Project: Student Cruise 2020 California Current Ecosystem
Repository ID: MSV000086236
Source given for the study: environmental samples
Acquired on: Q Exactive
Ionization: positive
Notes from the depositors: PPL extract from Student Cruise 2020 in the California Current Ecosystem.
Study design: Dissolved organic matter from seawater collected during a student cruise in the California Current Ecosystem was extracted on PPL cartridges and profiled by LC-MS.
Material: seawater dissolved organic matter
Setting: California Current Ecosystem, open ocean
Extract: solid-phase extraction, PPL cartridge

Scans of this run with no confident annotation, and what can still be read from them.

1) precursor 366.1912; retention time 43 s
strong (>30%): 366.1920 [precursor]
medium (5-30%): 179.0338 [C9H7O4+ loss of C10H21NO2] 349.1381
weak (<5%): 126.0555 [C6H8NO2+] 138.0553 [C7H8NO2+] 168.0657 [C8H10NO3+ loss of C11H18O3] 321.1456 348.1130 348.1500 349.0982
Interpretation: Ion formula probably C19H28NO6+. Estimated probability 0.59.
Structure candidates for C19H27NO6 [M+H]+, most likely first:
CC(=O)NC1C(Oc2cc(C)ccc2C)OC2COC(C)(C)OC2C1O: 13%
CC(=O)NC1C(OCCc2ccccc2)OC2COC(C)(C)OC2C1O: 6%
CCc1cccc(OC2OC3COC(C)(C)OC3C(O)C2NC(C)=O)c1: 5%
other: 76%

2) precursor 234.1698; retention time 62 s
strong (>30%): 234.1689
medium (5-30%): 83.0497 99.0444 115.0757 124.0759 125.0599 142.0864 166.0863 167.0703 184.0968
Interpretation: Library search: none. Formula: undetermined. Low-mass fragments fit 115.0757 C6H11O2+.

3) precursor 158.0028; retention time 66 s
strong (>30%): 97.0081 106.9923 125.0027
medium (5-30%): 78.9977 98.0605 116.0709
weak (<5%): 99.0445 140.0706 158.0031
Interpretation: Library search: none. Formula: undetermined.

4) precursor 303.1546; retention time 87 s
strong (>30%): 303.1577 [precursor]
medium (5-30%): 83.0610 [C4H7N2+] 110.0604 [C6H8NO+ loss of C7H15NO5] 152.0711 [C8H10NO2+ loss of C5H13NO4] 167.0818 [C8H11N2O2+ loss of C5H12O4] 187.1097 209.0926 [C10H13N2O3+ loss of C3H10O3] 243.1356 [C11H19N2O4+ loss of C2H4O2] 271.1298 [C12H19N2O5+ loss of CH4O] 285.1477
Interpretation: C13H23N2O6+; most likely C13H22N2O6 as [M+H]+. No structure assigned. Estimated probability 0.72.

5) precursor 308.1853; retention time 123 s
strong (>30%): 308.1861 [precursor]
medium (5-30%): 84.0449 170.0814 [C8H12NO3+ loss of C9H14O] 276.1441 291.1341
weak (<5%): 110.0603 138.0549 226.1073 [C11H16NO4+ loss of C6H10] 258.1343 290.1058
Interpretation: Ion formula probably C17H26NO4+. This spectrum alone may not be enough to confirm it. Estimated probability 0.54.

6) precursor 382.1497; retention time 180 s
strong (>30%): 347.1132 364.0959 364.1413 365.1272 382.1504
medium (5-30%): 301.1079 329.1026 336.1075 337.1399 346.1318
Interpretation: Ion formula probably C18H24NO8+.

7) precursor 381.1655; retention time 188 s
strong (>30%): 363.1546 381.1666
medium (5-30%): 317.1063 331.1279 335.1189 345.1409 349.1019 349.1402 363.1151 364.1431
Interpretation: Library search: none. Formula: undetermined. Losses from the precursor: CH4O to 349.1402.

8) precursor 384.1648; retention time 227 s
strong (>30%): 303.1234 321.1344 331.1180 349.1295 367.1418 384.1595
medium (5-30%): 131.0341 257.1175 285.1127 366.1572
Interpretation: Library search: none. Formula: undetermined. Losses from the precursor: H2O + NH3 to 349.1295.

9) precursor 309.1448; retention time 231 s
strong (>30%): 246.1123 [C14H16NO3+ loss of CH5NO2] 291.1331 292.1174 309.1448 [precursor]
medium (5-30%): 203.1055 218.1177 [C13H16NO2+ loss of C2H5NO3] 249.1230 263.1378 264.1227 277.1187 [C14H17N2O4+ loss of CH4O]
Interpretation: The ion is C15H21N2O5+. Estimated probability 0.99.

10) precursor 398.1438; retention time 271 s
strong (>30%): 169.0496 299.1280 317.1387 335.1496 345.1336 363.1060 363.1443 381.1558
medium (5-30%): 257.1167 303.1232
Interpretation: The ion is C18H24NO9+.

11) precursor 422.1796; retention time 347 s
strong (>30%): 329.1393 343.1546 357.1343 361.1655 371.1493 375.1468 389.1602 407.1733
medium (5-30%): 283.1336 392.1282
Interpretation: Likely metal adduct ion. Estimated probability 0.62.

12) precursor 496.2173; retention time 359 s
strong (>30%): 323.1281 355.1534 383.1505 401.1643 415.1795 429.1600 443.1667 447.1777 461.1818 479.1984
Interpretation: The ion is C24H34NO10+. This scan alone may not settle the call.

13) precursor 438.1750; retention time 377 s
strong (>30%): 299.1279 [C18H19O4+ loss of CH10NNaO5] 327.1228 345.1333 [C19H21O6+ loss of H8NNaO3] 363.1439 373.1281 377.1597 391.1381 [C18H24NaO8+ loss of CH5NO] 405.1539 405.1929 423.1628
Interpretation: Ion formula probably C19H29NNaO9+. This ion alone may not settle the call. Estimated probability 0.74.

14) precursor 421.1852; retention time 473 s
strong (>30%): 241.1227 [C16H17O2+ loss of C6H12O6] 283.1332 [C18H19O3+ loss of C4H10O5] 311.1280 [C19H19O4+ loss of C3H10O4] 329.1389 [C19H21O5+ loss of C3H8O3] 343.1542 [C20H23O5+ loss of C2H6O3] 389.1590 421.1853 [precursor]
medium (5-30%): 227.1064 255.1385 [C17H19O2+ loss of C5H10O6] 269.1175 [C17H17O3+ loss of C5H12O5]
Interpretation: C22H29O8+; most likely C22H28O8 as [M+H]+. No structure assigned. Estimated probability 0.89.

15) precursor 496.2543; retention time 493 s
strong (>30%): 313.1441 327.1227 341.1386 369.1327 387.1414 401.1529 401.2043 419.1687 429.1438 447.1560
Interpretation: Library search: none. Formula: undetermined.

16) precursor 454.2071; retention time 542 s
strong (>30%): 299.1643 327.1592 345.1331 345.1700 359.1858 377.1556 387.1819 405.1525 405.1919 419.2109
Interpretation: C22H32NO9+; most likely C22H28O9 as [M+NH4]+. No structure assigned.

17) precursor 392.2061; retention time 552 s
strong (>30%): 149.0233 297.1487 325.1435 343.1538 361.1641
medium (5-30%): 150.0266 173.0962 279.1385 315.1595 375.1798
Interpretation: C21H30NO6+; most likely C21H26O6 as [M+NH4]+. No structure assigned.

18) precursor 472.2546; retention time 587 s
strong (>30%): 229.1226 [C15H17O2+] 271.1333 285.1487 313.1434 331.1544 345.1699 [C20H25O5+ loss of C3H13NO4] 363.1807 [C20H27O6+ loss of C3H11NO3] 373.1628 391.1761 [C21H27O7+ loss of C2H11NO2] 423.2068
Interpretation: C23H38NO9+; most likely C23H34O9 as [M+NH4]+. No structure assigned. Estimated probability 0.91.

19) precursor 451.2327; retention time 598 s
strong (>30%): 107.0859 [C8H11+] 109.0651 [C7H9O+] 119.0859 [C9H11+] 199.1114 [C14H15O+] 267.1395 281.1539 309.1494 327.1602 341.1757 [C21H25O4+ loss of C3H10O4] 359.1864 [C21H27O5+ loss of C3H8O3]
Interpretation: Ion formula probably C24H35O8+. Estimated probability 0.59.

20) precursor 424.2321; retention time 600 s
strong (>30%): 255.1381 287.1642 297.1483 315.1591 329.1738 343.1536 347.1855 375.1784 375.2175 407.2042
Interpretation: Ion formula probably C22H34NO7+. This ion alone may not settle the call.

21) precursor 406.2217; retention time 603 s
strong (>30%): 223.1122 [C16H15O+ loss of C6H17NO5] 237.1277 255.1383 [C17H19O2+ loss of C5H13NO4] 269.1540 [C18H21O2+ loss of C4H11NO4] 283.1331 297.1489 [C19H21O3+ loss of C3H11NO3] 311.1642 [C20H23O3+ loss of C2H9NO3] 325.1437 [C20H21O4+ loss of C2H11NO2] 329.1744 357.1697 [C21H25O5+ loss of CH7NO]
Interpretation: C22H32NO6+; most likely C22H28O6 as [M+NH4]+. No structure assigned. Estimated probability 0.82.

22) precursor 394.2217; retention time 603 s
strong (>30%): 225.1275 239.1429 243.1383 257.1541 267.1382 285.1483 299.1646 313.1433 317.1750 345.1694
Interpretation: C21H32NO6+; most likely C21H28O6 as [M+NH4]+. No structure assigned.

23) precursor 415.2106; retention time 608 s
strong (>30%): 415.2120 [precursor]
medium (5-30%): 95.0860 [C7H11+] 107.0856 [C8H11+] 119.0856 [C9H11+] 133.1011 [C10H13+] 281.1548 [C19H21O2+ loss of C5H10O4] 295.1710 [C20H23O2+ loss of C4H8O4] 323.1657 [C21H23O3+ loss of C3H8O3] 355.1920 [C22H27O4+ loss of C2H4O2] 383.1837
Interpretation: Ion formula probably C24H31O6+. Estimated probability 0.79.

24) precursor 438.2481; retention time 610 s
strong (>30%): 187.0755 [C12H11O2+] 269.1539 297.1482 311.1642 [C20H23O3+ loss of C3H13NO4] 329.1746 343.1906 [C21H27O4+ loss of C2H9NO3] 357.1694 361.2009 [C21H29O5+ loss of C2H7NO2] 371.1850 389.1953
Interpretation: C23H36NO7+; most likely C23H32O7 as [M+NH4]+. No structure assigned. Estimated probability 0.98.

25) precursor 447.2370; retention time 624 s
strong (>30%): 447.2398 [precursor]
medium (5-30%): 95.0862 [C7H11+] 107.0859 [C8H11+] 119.0862 [C9H11+] 131.0858 [C10H11+] 149.0235 [C8H5O3+] 157.1014 [C12H13+] 225.1272 [C16H17O+] 247.1301 355.1901
Interpretation: Ion formula probably C25H35O7+. Estimated probability 0.57.

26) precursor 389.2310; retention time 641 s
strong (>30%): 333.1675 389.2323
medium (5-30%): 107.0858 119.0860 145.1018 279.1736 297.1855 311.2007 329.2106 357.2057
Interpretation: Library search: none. Formula: undetermined. Losses from the precursor: CH4O to 357.2057, C2H4O2 to 329.2106. Low-mass fragments fit 145.1018 C11H13+, 119.0860 C9H11+, 107.0858 C8H11+.

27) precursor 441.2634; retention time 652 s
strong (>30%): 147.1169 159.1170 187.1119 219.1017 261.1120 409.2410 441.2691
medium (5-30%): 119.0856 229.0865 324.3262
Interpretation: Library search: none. Formula: undetermined. Low-mass fragments fit 159.1170 C12H15+, 147.1169 C11H15+, 119.0856 C9H11+.

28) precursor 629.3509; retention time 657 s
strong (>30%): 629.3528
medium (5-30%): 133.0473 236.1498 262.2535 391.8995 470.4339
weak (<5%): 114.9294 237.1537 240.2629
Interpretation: The ion is C30H54NaO12+. This ion alone may not settle the call.
